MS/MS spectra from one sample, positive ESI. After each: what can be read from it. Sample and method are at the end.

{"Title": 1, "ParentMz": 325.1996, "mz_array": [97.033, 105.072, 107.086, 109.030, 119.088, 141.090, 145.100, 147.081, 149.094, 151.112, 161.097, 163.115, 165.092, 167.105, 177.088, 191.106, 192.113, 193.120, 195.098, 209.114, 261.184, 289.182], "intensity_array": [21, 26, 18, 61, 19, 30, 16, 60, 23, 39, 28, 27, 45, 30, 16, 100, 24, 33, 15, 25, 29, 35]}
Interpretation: Best ion formula, uncertain: C18H29O5+. This scan alone may not settle the call. Retention 5.0 min.

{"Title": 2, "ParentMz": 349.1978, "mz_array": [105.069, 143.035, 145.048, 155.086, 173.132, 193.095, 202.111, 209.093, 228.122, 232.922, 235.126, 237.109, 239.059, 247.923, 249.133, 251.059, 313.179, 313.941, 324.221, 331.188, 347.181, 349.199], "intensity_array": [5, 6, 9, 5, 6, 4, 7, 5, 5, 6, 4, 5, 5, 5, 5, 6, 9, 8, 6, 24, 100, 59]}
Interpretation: Best ion formula, uncertain: C18H30NaO5+. This spectrum alone may not be enough to confirm it. Retention 5.0 min.

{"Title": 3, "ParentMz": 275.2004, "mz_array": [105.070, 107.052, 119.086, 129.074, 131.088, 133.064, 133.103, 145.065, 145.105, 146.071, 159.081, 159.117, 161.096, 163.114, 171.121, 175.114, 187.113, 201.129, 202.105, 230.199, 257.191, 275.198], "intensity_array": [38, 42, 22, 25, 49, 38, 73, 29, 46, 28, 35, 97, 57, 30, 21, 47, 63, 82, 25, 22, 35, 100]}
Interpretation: Neutral losses: H2O to 257.191. Fragments with one fitting formula: 159.117 C12H15+, 119.086 C9H11+, 105.070 C8H9+. Retention 5.1 min.

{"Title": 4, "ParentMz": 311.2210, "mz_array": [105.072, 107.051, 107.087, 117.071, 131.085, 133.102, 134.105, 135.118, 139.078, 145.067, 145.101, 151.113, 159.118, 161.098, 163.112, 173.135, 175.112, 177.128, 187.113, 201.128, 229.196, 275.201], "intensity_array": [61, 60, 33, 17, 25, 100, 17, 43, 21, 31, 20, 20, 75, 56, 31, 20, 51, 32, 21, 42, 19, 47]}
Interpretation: Ion formula C18H31O4+; adduct and structure open. Another ion of the same compound would help confirm this. Some main peaks are unassigned, so the spectrum may be mixed. Retention 5.1 min.

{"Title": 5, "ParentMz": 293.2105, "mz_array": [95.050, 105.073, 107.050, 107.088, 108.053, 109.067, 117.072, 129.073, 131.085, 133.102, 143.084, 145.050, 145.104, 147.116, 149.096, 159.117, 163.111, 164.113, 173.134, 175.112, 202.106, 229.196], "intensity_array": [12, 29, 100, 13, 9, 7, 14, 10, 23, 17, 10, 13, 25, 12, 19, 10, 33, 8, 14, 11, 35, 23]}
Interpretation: Ion C18H29O3+, likely [M+H]+ of C18H28O3; structure open. Estimated probability 0.77. Retention 5.2 min.
Fragment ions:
- 229.196 C17H25+ loss of CH2O2 + H2O
- 175.112 C12H15O+ loss of C6H14O2
- 173.134 C13H17+ loss of C5H12O3
- 163.111 C11H15O+ loss of C7H14O2
- 159.117 C12H15+ loss of C6H14O3
- 149.096 C10H13O+ loss of C8H16O2
- 147.116 C11H15+ loss of C7H14O3
- 133.102 C10H13+ loss of C8H16O3
- 107.050 C7H7O+ loss of C11H22O2
- 95.050 C6H7O+ loss of C12H22O2

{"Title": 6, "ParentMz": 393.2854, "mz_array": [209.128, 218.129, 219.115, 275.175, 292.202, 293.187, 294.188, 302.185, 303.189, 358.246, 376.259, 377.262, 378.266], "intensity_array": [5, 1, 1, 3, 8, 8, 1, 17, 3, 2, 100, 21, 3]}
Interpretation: [M+NH4]+ of C21H33N3O3; best candidate, uncertain: CC(C)(C)C(=O)Nc1cc(NC(=O)C(C)(C)C)cc(NC(=O)C(C)(C)C)c1. Estimated probability 0.67. Retention 5.2 min.
Chance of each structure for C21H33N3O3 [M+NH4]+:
- CC(C)(C)C(=O)Nc1cc(NC(=O)C(C)(C)C)cc(NC(=O)C(C)(C)C)c1, p=0.67
- N-[3,5-bis(2-methylbutanoylamino)phenyl]-2-methylbutanamide, CCC(C)C(=O)Nc1cc(NC(=O)C(C)CC)cc(NC(=O)C(C)CC)c1, p=0.05
- not listed, p=0.28
Fragment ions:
- 376.259 C21H34N3O3+ loss of NH3
- 293.187 C16H25N2O3+ loss of C5H12N2
- 292.202 C16H26N3O2+ loss of C5H11NO
- 209.128 C11H17N2O2+ loss of C10H20N2O

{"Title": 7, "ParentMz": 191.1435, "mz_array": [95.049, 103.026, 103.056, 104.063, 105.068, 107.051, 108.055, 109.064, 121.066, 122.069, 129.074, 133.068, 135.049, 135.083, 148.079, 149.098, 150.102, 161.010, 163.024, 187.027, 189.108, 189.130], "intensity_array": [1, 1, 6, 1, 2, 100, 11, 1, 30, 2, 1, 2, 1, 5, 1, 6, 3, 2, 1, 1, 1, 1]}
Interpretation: Best ion formula, uncertain: C13H19O+. This spectrum alone may not be enough to confirm it. Some main peaks are unassigned, so the spectrum may be mixed. Retention 5.2 min.

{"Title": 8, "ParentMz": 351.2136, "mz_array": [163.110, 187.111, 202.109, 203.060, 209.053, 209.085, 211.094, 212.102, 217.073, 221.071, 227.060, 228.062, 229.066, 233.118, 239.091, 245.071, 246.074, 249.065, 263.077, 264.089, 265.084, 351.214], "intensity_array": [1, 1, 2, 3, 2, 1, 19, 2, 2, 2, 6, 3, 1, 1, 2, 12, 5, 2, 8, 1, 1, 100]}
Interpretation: A weak lead: FA 18:2;O3, C18H32O5, [M+Na]+. Retention 5.2 min.

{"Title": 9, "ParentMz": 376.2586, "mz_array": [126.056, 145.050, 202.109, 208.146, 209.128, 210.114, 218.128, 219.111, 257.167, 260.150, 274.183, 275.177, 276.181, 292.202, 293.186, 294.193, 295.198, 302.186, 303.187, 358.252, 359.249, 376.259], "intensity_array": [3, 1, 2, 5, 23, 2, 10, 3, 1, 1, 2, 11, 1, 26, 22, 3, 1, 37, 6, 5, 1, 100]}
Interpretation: [M+H]+ of C21H33N3O3; best candidate, uncertain: CC(C)(C)C(=O)Nc1cc(NC(=O)C(C)(C)C)cc(NC(=O)C(C)(C)C)c1. Estimated probability 0.69. Retention 5.2 min.
Chance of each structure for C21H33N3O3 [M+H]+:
- CC(C)(C)C(=O)Nc1cc(NC(=O)C(C)(C)C)cc(NC(=O)C(C)(C)C)c1, p=0.69
- not listed, p=0.31
Fragment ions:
- 376.259 C21H34N3O3+ precursor
- 358.252 C21H32N3O2+ loss of H2O
- 302.186 C17H24N3O2+ loss of C4H10O
- 293.186 C16H25N2O3+ loss of C5H9N
- 292.202 C16H26N3O2+ loss of C5H8O
- 275.177 C16H23N2O2+ loss of C5H11NO
- 210.114 C11H16NO3+ loss of C10H18N2
- 209.128 C11H17N2O2+ loss of C10H17NO
- 208.146 C11H18N3O+ loss of C10H16O2
- 126.056 C6H8NO2+

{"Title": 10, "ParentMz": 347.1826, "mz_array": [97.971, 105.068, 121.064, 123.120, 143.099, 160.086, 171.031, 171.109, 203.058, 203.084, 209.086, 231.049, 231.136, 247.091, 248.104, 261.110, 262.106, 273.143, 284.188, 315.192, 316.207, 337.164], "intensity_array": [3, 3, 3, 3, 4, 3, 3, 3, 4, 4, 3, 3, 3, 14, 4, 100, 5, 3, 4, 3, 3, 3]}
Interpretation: Best ion formula, uncertain: C18H28NaO5+. Another ion of the same compound would help confirm this. Estimated probability 0.80. Retention 5.3 min.
Fragment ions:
- 261.110 C13H18NaO4+ loss of C5H10O

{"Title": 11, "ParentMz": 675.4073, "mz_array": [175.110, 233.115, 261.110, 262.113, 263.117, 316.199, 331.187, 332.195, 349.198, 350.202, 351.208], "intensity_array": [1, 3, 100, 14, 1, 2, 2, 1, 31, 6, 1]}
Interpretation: Best ion formula, uncertain: C36H60NaO10+. Estimated probability 0.87. Retention 5.3 min.
Fragment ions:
- 261.110 C13H18NaO4+

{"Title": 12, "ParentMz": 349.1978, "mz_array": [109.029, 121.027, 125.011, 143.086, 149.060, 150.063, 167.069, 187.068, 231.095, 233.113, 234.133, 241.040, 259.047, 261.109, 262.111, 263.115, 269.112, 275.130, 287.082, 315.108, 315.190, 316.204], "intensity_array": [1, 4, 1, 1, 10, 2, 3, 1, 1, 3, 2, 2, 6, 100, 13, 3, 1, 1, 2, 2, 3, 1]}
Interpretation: Best ion formula, uncertain: C18H30NaO5+. Another ion of the same compound would help confirm this. Estimated probability 0.74. Retention 5.4 min.
Fragment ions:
- 261.109 C13H18NaO4+ loss of C5H12O
- 149.060 C9H9O2+

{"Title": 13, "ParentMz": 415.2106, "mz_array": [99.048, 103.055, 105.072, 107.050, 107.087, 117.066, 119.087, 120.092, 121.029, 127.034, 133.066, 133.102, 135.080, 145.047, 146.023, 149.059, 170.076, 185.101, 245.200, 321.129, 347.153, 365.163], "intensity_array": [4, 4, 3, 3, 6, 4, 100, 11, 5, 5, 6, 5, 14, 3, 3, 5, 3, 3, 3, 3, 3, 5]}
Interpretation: Ion C24H31O6+, likely [M+H]+ of C24H30O6; structure open. Estimated probability 0.80. Retention 5.4 min.
Chance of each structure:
- COCC(Cc1ccc(OC)c(OC)c1)C(COC)Cc1cc(OC)c2c(c1)OCO2 as [M+H-H2O]+, p=0.13
- CCc1ccc(C2OC3COC(c4ccc(CC)cc4)OC3C(C(O)CO)O2)cc1 as [M+H]+, p=0.07
- Dimethyldibenzylidene sorbitol, Cc1ccc(C2OC3COC(c4ccc(C)c(C)c4)OC3C(C(O)CO)O2)cc1C as [M+H]+, p=0.04
- not listed, p=0.76
Fragment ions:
- 135.080 C9H11O+
- 133.102 C10H13+
- 133.066 C9H9O+
- 121.029 C7H5O2+
- 119.087 C9H11+

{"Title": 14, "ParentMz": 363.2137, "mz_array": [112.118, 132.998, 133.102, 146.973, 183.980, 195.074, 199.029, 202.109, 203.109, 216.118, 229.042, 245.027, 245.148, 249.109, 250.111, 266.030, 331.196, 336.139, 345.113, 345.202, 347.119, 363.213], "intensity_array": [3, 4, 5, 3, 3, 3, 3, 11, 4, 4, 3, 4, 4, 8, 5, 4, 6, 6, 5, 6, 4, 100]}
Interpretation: Best ion formula, uncertain: C19H32NaO5+. This scan alone may not settle the call. Retention 5.5 min.

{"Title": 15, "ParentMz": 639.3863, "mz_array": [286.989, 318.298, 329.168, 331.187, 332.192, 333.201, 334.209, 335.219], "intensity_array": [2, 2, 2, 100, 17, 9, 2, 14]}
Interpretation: Best ion formula, uncertain: C36H56NaO8+. This scan alone may not settle the call. Estimated probability 0.85. Retention 5.5 min.
Fragment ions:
- 335.219 C18H32NaO4+
- 331.187 C18H28NaO4+

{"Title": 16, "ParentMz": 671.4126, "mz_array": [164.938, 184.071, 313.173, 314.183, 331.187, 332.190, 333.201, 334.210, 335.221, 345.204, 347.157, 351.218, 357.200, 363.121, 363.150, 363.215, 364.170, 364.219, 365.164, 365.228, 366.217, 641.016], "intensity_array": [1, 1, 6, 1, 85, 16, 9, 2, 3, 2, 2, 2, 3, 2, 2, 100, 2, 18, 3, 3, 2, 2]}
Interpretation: Best ion formula, uncertain: C37H60NaO9+. Estimated probability 0.61. Retention 5.6 min.
Fragment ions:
- 363.215 C19H32NaO5+
- 331.187 C18H28NaO4+

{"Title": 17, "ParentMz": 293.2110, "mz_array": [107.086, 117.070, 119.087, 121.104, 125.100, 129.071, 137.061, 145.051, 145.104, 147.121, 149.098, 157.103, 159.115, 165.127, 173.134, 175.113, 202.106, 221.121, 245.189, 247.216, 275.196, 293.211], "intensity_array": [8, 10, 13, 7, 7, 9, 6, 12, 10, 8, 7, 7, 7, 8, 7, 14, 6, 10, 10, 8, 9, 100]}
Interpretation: Best ion formula, uncertain: C18H29O3+. This scan alone may not settle the call. Retention 5.8 min.

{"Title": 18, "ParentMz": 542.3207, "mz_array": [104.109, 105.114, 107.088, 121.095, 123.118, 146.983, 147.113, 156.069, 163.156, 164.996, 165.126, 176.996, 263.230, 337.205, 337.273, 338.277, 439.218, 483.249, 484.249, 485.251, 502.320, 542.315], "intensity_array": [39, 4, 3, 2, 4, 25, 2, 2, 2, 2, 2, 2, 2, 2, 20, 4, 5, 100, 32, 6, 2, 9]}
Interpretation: Ion C26H50NNaO7P+, likely [M+Na]+ of C26H50NO7P; structure open. Estimated probability 0.97. Retention 5.8 min.
Fragment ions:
- 483.249 C23H41NaO7P+ loss of C3H9N
- 146.983 C2H5NaO4P+

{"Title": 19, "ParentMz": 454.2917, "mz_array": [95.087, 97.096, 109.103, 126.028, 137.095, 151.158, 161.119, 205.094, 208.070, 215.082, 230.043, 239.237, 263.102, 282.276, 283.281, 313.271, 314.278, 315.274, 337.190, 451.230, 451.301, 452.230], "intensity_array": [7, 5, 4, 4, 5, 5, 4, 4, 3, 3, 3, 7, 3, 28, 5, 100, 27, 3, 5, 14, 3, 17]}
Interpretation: Ion formula C21H45NO7P+; adduct and structure open. This scan alone may not settle the call. Retention 6.0 min.

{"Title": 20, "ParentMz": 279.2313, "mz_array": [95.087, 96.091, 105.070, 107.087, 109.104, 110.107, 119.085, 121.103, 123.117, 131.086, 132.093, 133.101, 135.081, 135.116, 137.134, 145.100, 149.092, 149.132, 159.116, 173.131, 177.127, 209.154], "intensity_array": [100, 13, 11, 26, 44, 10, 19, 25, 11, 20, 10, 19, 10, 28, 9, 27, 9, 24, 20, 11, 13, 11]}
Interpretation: Ion formula C18H31O2+; adduct and structure open. This scan alone may not settle the call. Retention 6.0 min.

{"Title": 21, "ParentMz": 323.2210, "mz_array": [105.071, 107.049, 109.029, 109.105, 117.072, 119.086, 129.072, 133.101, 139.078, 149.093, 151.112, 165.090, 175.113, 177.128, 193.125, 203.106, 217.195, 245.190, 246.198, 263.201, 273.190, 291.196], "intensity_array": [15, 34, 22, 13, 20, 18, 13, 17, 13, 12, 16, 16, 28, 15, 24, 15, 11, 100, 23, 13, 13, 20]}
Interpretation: Ion C19H31O4+, likely [M+H]+ of C19H30O4; structure open. Estimated probability 0.77. Retention 6.2 min.
Fragment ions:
- 291.196 C18H27O3+ loss of CH4O
- 263.201 C17H27O2+ loss of C2H4O2
- 246.198 C17H26O+•
- 245.190 C17H25O+ loss of C2H6O3
- 217.195 C16H25+ loss of C3H6O4
- 177.128 C12H17O+ loss of C7H14O3
- 175.113 C12H15O+ loss of C7H16O3
- 151.112 C10H15O+ loss of C9H16O3
- 133.101 C10H13+ loss of C9H18O4
- 119.086 C9H11+
- 109.029 C6H5O2+
- 107.049 C7H7O+
- 105.071 C8H9+

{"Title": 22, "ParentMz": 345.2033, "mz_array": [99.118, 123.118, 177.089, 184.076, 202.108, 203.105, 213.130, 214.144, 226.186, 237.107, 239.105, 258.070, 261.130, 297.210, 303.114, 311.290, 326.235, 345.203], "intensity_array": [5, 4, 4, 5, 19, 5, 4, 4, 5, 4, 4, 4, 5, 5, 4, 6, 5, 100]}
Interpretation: Ion formula C19H30NaO4+; adduct and structure open. Another ion of the same compound would help confirm this. Retention 6.2 min.

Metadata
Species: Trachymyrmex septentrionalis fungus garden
MS platform: maXis
This injection: method: C18 reversed phase, ESI positive, maXis Q-TOF; extract: dichloromethane:methanol 2:1; material: fungus garden
Dataset: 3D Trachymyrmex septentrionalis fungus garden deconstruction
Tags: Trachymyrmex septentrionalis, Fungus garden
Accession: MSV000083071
